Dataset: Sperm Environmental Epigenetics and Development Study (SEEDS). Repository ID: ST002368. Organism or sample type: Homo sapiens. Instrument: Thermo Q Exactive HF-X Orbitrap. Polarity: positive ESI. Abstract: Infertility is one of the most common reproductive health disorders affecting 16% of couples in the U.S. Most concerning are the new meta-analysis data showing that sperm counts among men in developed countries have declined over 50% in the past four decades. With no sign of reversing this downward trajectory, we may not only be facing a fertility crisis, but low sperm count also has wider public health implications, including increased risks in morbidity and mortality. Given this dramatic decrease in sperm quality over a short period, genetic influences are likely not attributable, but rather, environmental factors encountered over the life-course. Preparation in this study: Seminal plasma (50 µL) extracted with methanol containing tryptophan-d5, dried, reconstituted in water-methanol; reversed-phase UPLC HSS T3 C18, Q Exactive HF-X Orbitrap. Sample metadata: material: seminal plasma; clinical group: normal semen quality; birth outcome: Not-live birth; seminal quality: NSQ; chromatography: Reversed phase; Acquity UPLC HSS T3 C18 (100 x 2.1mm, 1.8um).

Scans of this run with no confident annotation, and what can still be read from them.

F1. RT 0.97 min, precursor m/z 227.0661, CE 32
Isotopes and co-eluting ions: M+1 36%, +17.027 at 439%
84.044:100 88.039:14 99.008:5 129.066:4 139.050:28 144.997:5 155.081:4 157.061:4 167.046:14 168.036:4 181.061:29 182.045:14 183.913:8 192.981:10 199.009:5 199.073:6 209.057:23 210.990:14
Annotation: Neutral losses: CH3NO to 182.045, CH2O2 to 181.061, C2H4O2 to 167.046. Low-mass fragments fit 139.050 C6H7N2O2+, 99.008 C4H3O3+, 88.039 C3H6NO2+, 84.044 C4H6NO+. No formula scored well. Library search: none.

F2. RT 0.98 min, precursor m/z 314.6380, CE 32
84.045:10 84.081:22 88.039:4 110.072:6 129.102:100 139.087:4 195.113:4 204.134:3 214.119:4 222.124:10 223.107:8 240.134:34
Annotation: Low-mass fragments fit 84.081 C5H10N+, 84.045 C4H6NO+. No formula scored well. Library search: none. The spectrum may be mixed.

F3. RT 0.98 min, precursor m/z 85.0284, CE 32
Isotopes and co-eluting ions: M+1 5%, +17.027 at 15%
56.965:2 57.034:13[C3H5O+ (CO lost)] 71.073:1 71.952:8 85.028:100[precursor]
Annotation: Ion C4H5O2+, likely [M+H]+ of C4H4O2; structure open. This scan alone may not settle the call.

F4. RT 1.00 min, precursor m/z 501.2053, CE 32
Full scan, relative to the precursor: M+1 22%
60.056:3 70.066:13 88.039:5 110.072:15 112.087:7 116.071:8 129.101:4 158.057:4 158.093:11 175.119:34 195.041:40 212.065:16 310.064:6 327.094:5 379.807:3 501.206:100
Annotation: Low-mass fragments fit 116.071 C5H10NO2+, 112.087 C5H10N3+, 88.039 C3H6NO2+, 70.066 C4H8N+. No formula scored well. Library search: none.

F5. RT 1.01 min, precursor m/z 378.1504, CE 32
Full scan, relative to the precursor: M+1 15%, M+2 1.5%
74.060:20[C3H8NO+] 84.044:18[C4H6NO+] 101.071:11[C4H9N2O+] 102.055:16[C4H8NO2+] 130.050:10[C5H8NO3+] 140.071:32[C7H10NO2+] 148.060:19[C5H10NO4+] 158.081:5[C7H12NO3+] 159.076:5[C6H11N2O3+] 168.065:17[C8H10NO3+] 185.092:16[C8H13N2O3+] 203.103:100[C8H15N2O4+] 213.087:5[C9H13N2O4+] 231.098:86[C9H15N2O5+] 241.082:8[C10H13N2O5+] 259.093:17[C10H15N2O6+] 277.102:5 378.150:8[precursor]
Annotation: Tentatively Thr-Glu-Glu, CC(O)C(N)C(=O)NC(CCC(=O)O)C(=O)NC(CCC(=O)O)C(=O)O or a related isomer (C14H23N3O9, [M+H]+).
Possible structures for C14H23N3O9 [M+H]+ (probability): Thr-Glu-Glu, CC(O)C(N)C(=O)NC(CCC(=O)O)C(=O)NC(CCC(=O)O)C(=O)O (35%); something else (65%)

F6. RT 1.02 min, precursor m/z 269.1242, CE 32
55.055:9[C4H7+] 72.081:62[C4H10N+] 84.044:34[C4H6NO+] 84.081:60[C5H10N+] 102.055:7[C4H8NO2+] 110.071:85[C5H8N3+] 114.055:11[C5H8NO2+] 116.071:7[C5H10NO2+] 129.102:100[C6H13N2O+] 139.087:7[C7H11N2O+] 156.077:87[C6H10N3O2+] 180.034:8 187.108:7[C8H15N2O3+ (C3H2N2O lost)] 214.121:9 222.124:16 223.115:19 239.152:9 240.133:27
Annotation: [M+H]+ of C11H16N4O4; probably N-Acetyl-L-carnosine, CC(=O)NCCC(=O)NC(Cc1cnc[nH]1)C(=O)O or a near isomer. The spectrum may be mixed.
Possible structures for C11H16N4O4 [M+H]+ (probability): N-Acetyl-L-carnosine, CC(=O)NCCC(=O)NC(Cc1cnc[nH]1)C(=O)O (27%); something else (73%)

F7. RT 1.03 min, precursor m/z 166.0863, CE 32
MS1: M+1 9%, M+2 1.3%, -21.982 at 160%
84.959:1 120.081:4[C8H10N+ phenylalanine immonium] 121.029:1[C7H5O2+ (C2H7N lost)] 121.089:7[C8H11N+•] 147.966:1 149.046:1 151.063:1 166.086:100[precursor]
Annotation: Likely Phenylalanine, NC(Cc1ccccc1)C(=O)O (C9H11NO2, [M+H]+). Class: Carboxylic acids and derivatives.
Possible structures for C9H11NO2 [M+H]+ (probability): Phenylalanine, NC(Cc1ccccc1)C(=O)O (85%); something else (15%)

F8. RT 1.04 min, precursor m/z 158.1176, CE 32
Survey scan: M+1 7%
70.065:1[C4H8N+ (C4H8O2 lost)] 112.076:1[C6H10NO+ (C2H6O lost)] 130.982:1 158.118:100[precursor]
Annotation: Ion C8H16NO2+, likely [M+H]+ of C8H15NO2; structure open.

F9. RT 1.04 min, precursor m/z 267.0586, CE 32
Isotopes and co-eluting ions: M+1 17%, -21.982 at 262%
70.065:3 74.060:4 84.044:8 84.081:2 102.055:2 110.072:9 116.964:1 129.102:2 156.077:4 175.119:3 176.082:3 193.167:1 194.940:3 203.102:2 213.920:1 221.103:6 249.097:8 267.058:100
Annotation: Tentative composition C9H12N2NaO6+. This ion alone may not settle the call.

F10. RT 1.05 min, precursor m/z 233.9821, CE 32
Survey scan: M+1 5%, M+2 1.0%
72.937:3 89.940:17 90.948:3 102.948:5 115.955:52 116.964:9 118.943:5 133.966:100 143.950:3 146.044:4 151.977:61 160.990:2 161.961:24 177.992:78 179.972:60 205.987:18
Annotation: Reads as inorganic or metal-containing ion.

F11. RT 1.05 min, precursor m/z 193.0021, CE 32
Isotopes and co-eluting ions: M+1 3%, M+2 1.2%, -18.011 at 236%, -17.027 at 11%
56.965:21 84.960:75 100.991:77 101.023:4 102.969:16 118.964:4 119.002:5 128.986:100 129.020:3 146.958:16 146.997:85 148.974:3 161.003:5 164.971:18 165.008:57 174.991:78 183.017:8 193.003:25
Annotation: Probably not a sample metabolite as such: calcium adduct ion, CaC4H9O6+.

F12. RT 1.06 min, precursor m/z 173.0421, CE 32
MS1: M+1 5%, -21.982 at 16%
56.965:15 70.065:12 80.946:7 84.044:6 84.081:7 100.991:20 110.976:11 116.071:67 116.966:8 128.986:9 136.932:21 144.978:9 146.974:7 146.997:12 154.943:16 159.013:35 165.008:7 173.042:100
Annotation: No formula scored well. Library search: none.

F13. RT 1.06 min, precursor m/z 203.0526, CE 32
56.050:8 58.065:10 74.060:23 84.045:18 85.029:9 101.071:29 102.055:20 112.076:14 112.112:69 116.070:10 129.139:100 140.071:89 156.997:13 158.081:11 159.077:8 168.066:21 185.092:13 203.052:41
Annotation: Tentative composition C6H12NaO6+. This scan alone may not settle the call. Some main peaks are unassigned, so the spectrum may be mixed. The spectrum may be mixed.

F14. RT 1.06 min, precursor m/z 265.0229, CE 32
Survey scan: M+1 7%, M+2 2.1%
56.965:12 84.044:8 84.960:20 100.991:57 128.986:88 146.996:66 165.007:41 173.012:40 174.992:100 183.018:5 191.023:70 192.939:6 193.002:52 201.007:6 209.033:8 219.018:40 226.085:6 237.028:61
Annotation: Probably not a sample metabolite as such: calcium adduct ion, CaC7H13O8+.

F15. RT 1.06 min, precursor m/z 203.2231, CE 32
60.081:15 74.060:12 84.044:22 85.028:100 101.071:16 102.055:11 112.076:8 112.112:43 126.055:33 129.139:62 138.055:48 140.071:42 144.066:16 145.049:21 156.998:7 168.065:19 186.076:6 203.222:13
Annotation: Composition C10H27N4+; not identified further. Some main peaks are unassigned, so the spectrum may be mixed. The spectrum may be mixed.

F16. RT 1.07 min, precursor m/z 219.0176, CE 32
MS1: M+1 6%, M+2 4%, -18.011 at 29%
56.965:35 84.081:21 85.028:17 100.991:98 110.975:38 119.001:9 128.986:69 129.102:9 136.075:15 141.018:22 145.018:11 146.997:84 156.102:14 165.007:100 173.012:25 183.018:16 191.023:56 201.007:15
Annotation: Probably not a sample metabolite as such: calcium adduct ion, CaC6H11O6+.

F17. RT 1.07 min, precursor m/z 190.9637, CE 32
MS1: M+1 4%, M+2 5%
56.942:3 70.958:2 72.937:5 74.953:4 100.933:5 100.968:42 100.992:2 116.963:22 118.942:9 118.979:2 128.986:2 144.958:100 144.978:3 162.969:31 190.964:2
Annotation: Reads as inorganic or metal-containing ion.

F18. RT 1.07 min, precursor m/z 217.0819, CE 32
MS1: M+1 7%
60.045:13[C2H6NO+] 84.044:63[C4H6NO+] 88.039:5[C3H6NO2+] 100.991:3 106.050:100[C3H8NO3+] 116.034:6[C4H6NO3+] 126.055:11[C6H8NO2+ (C2H5NO3 lost)] 144.958:4 144.998:6 154.051:2 163.020:4 171.014:8 171.077:8[C7H11N2O3+ (CH2O2 lost)] 174.982:4 175.120:4 199.019:4 199.072:11[C8H11N2O4+ (H2O lost)] 217.078:17
Annotation: Tentatively O=C1CCC(C(=O)NC(CO)C(=O)O)N1 or a related isomer (C8H12N2O5, [M+H]+). Class: Carboxylic acids and derivatives.
Possible structures (probability): O=C1CCC(C(=O)NC(CO)C(=O)O)N1 as [M+H]+ (54%); H-glu-ser-oh, NC(CCC(=O)O)C(=O)NC(CO)C(=O)O as [M+H-H2O]+ (9%); something else (37%)

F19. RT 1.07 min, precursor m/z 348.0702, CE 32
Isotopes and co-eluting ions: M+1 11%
97.028:4[C5H5O2+] 136.062:100[C5H6N5+ protonated adenine] 348.068:8[precursor]
Annotation: Likely adenosine 5'-monophosphate, Nc1ncnc2c1ncn2C1OC(COP(=O)(O)O)C(O)C1O (C10H14N5O7P, [M+H]+).
Possible structures for C10H14N5O7P [M+H]+ (probability): adenosine 5'-monophosphate, Nc1ncnc2c1ncn2C1OC(COP(=O)(O)O)C(O)C1O (82%); something else (18%)

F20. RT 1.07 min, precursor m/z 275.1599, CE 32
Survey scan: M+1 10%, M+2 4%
60.081:6[C3H10N+] 84.081:5[C5H10N+] 85.028:60[C4H5O2+] 114.055:15[C5H8NO2+] 129.102:2 132.066:11[C5H10NO3+] 134.118:2 140.986:1 144.102:4[C7H14NO2+] 147.076:1 157.050:55[C7H9O4+] 158.997:1 216.086:10 216.124:4 275.160:100[precursor]
Annotation: Ion C12H23N2O5+, likely [M+H]+ of C12H22N2O5; structure open. Class: Fatty Acyls.
Possible structures for C12H22N2O5 [M+H]+ (probability): CC(=O)NCCC(=O)OC(CC(=O)[O-])C[N+](C)(C)C (in silico) (20%); something else (80%)

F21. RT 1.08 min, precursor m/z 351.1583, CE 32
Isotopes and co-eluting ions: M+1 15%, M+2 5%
60.081:5[C3H10N+] 84.044:2 84.081:3[C5H10N+] 85.028:66[C4H5O2+] 88.039:1 110.071:6 129.102:2 130.086:4[C6H12NO2+] 138.055:1 144.102:7[C7H14NO2+] 171.065:38[C8H11O4+] 203.037:3[C8H11O4S+] 264.127:3[C11H22NO4S+ (C3H5NO2 lost)] 278.990:2 351.158:100[precursor]
Annotation: Tentative composition C14H27N2O6S+.
Possible structures for C14H26N2O6S [M+H]+ (probability): CC(CC(=O)OC(CC(=O)[O-])C[N+](C)(C)C)SCC(N)C(=O)O (in silico) (12%); something else (88%)

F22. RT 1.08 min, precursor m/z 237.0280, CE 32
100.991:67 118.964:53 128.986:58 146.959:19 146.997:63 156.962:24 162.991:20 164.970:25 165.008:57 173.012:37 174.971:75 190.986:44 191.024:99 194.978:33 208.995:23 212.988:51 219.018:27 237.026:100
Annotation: Neutral losses: CH2O2 to 191.024, C2H6O to 190.986, CH2O2 + H2O to 173.012. No formula scored well. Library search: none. The spectrum may be mixed.

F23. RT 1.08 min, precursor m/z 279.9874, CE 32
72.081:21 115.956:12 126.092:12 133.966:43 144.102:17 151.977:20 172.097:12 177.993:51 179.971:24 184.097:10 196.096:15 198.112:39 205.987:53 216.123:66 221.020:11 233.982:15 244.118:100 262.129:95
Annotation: Neutral losses: C2H2O3 to 205.987. Low-mass fragments fit 72.081 C4H10N+. No formula scored well. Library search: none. The spectrum may be mixed.

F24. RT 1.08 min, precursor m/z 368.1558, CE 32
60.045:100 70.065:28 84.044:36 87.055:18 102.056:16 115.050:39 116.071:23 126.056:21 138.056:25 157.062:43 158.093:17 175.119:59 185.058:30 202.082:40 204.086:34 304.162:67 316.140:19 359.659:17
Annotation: Low-mass fragments fit 115.050 C4H7N2O2+, 102.056 C4H8NO2+, 87.055 C3H7N2O+, 84.044 C4H6NO+, 70.065 C4H8N+, 60.045 C2H6NO+. No formula scored well. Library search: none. The spectrum may be mixed.

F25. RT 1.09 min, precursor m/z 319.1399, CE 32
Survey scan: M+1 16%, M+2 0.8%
83.061:3 110.071:100[C5H8N3+] 138.066:6[C6H8N3O+] 156.077:8[C6H10N3O2+] 228.112:3 273.135:7[C14H17N4O2+ (CH2O2 lost)] 301.129:12[C15H17N4O3+ (H2O lost)] 319.141:25[precursor]
Annotation: Tentatively histidyltyrosine, NC(Cc1cnc[nH]1)C(=O)NC(Cc1ccc(O)cc1)C(=O)O or a related isomer (C15H18N4O4, [M+H]+).
Possible structures for C15H18N4O4 [M+H]+ (probability): histidyltyrosine, NC(Cc1cnc[nH]1)C(=O)NC(Cc1ccc(O)cc1)C(=O)O (35%); something else (65%)
